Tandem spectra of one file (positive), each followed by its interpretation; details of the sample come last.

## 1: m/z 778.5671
**above 40% of base peak** 184.075 [C5H15NO4P+]
**10-40%** 185.078 599.501 723.494
**below 10%** 125.002 146.983 164.996 186.078 203.180 337.274 361.273 362.274 385.273 [C18H42O6P+] 386.277 387.292 389.305 390.276 390.306 392.287 420.324 577.519 [C37H69O4+] 591.536 637.549 639.582 721.507 774.626 775.634 776.642
Assignment: C45H81NO7P+; most likely C45H80NO7P as [M+H]+. No structure assigned. (p = 0.75). tR 9.0 min.

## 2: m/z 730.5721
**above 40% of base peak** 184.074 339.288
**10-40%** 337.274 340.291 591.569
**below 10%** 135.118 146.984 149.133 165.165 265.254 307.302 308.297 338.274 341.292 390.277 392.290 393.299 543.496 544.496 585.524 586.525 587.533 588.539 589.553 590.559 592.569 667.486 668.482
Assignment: The ion is C41H81NO7P+. tR 9.1 min.

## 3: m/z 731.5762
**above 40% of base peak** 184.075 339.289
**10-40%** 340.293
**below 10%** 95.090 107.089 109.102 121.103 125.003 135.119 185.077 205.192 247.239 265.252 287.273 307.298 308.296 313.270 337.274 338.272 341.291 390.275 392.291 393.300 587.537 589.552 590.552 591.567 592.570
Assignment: The ion is C41H81NO7P+. Likely class: Glycerophospholipids. What was isolated is the M+1 isotope of that ion. (p = 0.93). tR 9.1 min.

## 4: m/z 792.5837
**above 40% of base peak** 184.074
**10-40%** 605.549 606.553
**below 10%** 146.984 185.078 265.250 267.270 339.291 341.302 352.283 587.541 589.551 603.533 604.543 607.554 609.519 611.539 731.496 733.511 734.517 735.528 736.530 788.605 790.571 792.584
Assignment: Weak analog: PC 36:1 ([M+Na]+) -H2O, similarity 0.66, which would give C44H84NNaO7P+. tR 9.1 min.

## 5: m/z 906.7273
**above 40% of base peak** 184.074 [C5H15NO4P+]
**10-40%** 904.717 906.717
**below 10%** 147.084 185.078 187.081 189.166 203.166 284.018 342.368 385.351 [C27H45O+] 459.201 473.246 550.402 564.292 608.349 627.535 [C41H71O4+] 627.658 628.540 630.559 697.644 749.479 786.582 786.759 870.601 903.669 904.832
Assignment: C54H101NO7P+; most likely C54H100NO7P as [M+H]+. No structure assigned. Likely class: Glycerophospholipids. (p = 0.89). tR 9.4 min.

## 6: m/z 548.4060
**above 40% of base peak** 376.394 [C26H50N+]
**10-40%** 377.397 394.406 [C26H52NO+] 530.393 548.404
**below 10%** 79.060 98.984 109.104 112.114 123.117 135.123 142.026 155.011 165.091 169.179 191.177 207.218 255.237 267.272 279.304 292.293 294.322 378.406 395.406 450.435 474.371 [C26H53NO4P+ (C3H6O2 lost)] 531.399 532.413
Assignment: Likely the lipid LPE O-24:2 (C29H58NO6P, [M+H]+). (p = 0.80). tR 9.4 min.

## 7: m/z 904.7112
**above 40% of base peak** 184.074 [C5H15NO4P+]
**10-40%** 904.707
**below 10%** 146.987 185.084 249.106 261.034 283.028 324.206 336.207 361.269 364.207 524.424 627.529 628.522 629.534 682.471 695.630 777.620 794.579 810.571 841.615 842.624 843.622 845.633 898.765 899.671 900.691 901.698
Assignment: Likely the lipid PC O-46:6 (C54H98NO7P, [M+H]+). (p = 0.75). tR 9.4 min.

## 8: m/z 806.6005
**above 40% of base peak** 184.074 [C5H15NO4P+]
**10-40%** 146.983 361.270 625.512 749.505
**below 10%** 121.103 123.119 161.134 185.079 245.222 287.235 337.278 339.291 362.277 363.290 387.283 446.338 447.337 603.534 604.533 619.564 626.518 665.583 667.596 745.472 750.504 751.509 804.576
Assignment: Best ion formula, uncertain: C47H85NO7P+. tR 9.5 min.

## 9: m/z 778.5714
**above 40% of base peak** 184.074 [C5H15NO4P+]
**10-40%** 389.303 599.499 723.489
**below 10%** 119.090 121.104 146.984 [C4H4O4P+] 185.077 186.080 307.296 361.271 385.271 387.288 388.293 390.308 392.291 420.323 577.512 637.563 639.571 640.578 724.495 774.636 775.635 776.554 776.602 776.641
Assignment: C45H81NO7P+; most likely C45H80NO7P as [M+H]+. No structure assigned. (p = 0.74). tR 9.5 min.

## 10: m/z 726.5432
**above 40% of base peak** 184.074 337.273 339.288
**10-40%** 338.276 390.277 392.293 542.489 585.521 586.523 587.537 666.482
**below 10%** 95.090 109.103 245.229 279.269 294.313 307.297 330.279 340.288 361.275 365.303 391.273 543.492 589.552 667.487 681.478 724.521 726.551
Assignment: The ion is C41H77NO7P+. tR 9.6 min.

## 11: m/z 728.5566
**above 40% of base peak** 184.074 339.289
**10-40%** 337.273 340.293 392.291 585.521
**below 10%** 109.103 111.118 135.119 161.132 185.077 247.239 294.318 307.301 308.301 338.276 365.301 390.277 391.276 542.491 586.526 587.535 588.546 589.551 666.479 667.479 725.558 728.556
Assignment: The ion is C41H79NO7P+. tR 9.6 min.

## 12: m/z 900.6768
**above 40% of base peak** 184.074 [C5H15NO4P+]
**10-40%** 546.240 839.586 841.595 843.612 898.658 900.669
**below 10%** 154.062 164.999 184.121 191.199 277.149 305.976 325.004 409.241 [C26H33O4+] 504.335 530.334 544.427 685.415 715.605 717.614 735.600 756.582 777.970 786.602 [C51H81NO3P+] 839.662 840.600
Assignment: Best ion formula, uncertain: C54H95NO7P+. This scan alone may not settle the call. (p = 0.72). tR 9.7 min.

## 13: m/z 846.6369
**above 40% of base peak** 184.074 [C5H15NO4P+]
**10-40%** 844.619 846.639 [precursor]
**below 10%** 133.067 146.982 162.959 175.128 185.079 233.176 361.285 619.502 639.556 641.587 641.809 644.605 661.558 662.558 663.568 785.541 786.561 787.554 787.659 788.567 789.560 791.585 792.578 807.986 843.640
Assignment: A weak lead: PC O-42:7, C50H88NO7P, [M+H]+. This scan alone may not settle the call. (p = 0.66). tR 10.0 min.

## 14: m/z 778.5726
**above 40% of base peak** 184.075 [C5H15NO4P+]
**10-40%** 723.494
**below 10%** 86.100 146.985 [C4H4O4P+] 185.077 361.278 387.289 389.306 [C25H41O3+] 390.307 392.290 577.513 599.501 600.500 635.529 637.552 639.569 641.579 774.625 775.621 778.562
Assignment: C45H81NO7P+; most likely C45H80NO7P as [M+H]+. No structure assigned. (p = 0.75). tR 10.1 min.

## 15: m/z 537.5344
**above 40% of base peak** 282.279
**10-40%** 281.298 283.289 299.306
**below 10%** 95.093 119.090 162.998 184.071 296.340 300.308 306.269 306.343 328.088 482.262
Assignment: The ion is C34H69N2O2+. This scan alone may not settle the call. tR 10.1 min.

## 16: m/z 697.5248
**above 40% of base peak** 337.274
**10-40%** 121.104 184.076 [C12H10NO+] 279.268 339.287 [C19H40NaO3+] 364.261 514.456 515.457 559.504 638.448 697.520
**below 10%** 81.077 104.109 135.120 147.000 191.181 [C14H23+] 239.098 245.225 263.235 279.236 280.272 338.282 340.301 361.288 418.307 [C20H46NNaO4P+] 438.293 460.285 639.451
Assignment: The ion is C37H75N2NaO6P+. (p = 0.92). tR 10.1 min.

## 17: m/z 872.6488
**above 40% of base peak** 184.074
**10-40%** 813.586 [C47H83NaO7P+ (C3H9N lost)] 872.656 [precursor]
**below 10%** 86.103 100.023 139.148 184.147 185.073 186.081 207.995 211.150 284.006 340.325 385.309 486.215 687.557 687.674 689.576 690.625 808.608 810.585 811.571 815.599 [C47H85NaO7P+ (C3H7N lost)] 816.639 817.605 818.601 870.609 870.802
Assignment: Best ion formula, uncertain: C50H92NNaO7P+. Another ion of the same compound would help confirm this. (p = 0.77). tR 10.1 min.

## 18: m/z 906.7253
**above 40% of base peak** 184.074 [C5H15NO4P+]
**10-40%** 904.725
**below 10%** 185.081 [C9H13O4+] 204.064 [C4H15NO6P+] 283.023 301.024 516.167 593.486 604.534 [C38H70NO4+] 627.540 734.567 786.598 810.636 845.624 847.643 902.690 903.123 903.713
Assignment: C54H101NO7P+; most likely C54H100NO7P as [M+H]+. No structure assigned. Likely class: Glycerophospholipids. (p = 0.90). tR 10.1 min.

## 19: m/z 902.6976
**above 40% of base peak** 184.074 [C5H15NO4P+]
**10-40%** 185.076 786.593 [C48H83O6P+•] 840.623 900.700 902.706
**below 10%** 86.096 [C5H12N+] 104.107 [C5H14NO+] 184.102 191.046 628.542 697.638 721.641 756.537 839.391 841.578 842.618 842.700 843.613 845.678 [C52H94O6P+ (C2H3NO lost)]
Assignment: Best ion formula, uncertain: C54H97NO7P+. (p = 0.51). tR 10.1 min.

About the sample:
Sample origin: Homo sapiens
MS platform: maXis
Material: sputum
Clinical group: cystic fibrosis
Method: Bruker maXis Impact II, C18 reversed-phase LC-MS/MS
Extract: ethyl acetate and methanol
Title: Longitudinal CF Sputum Samples
Repository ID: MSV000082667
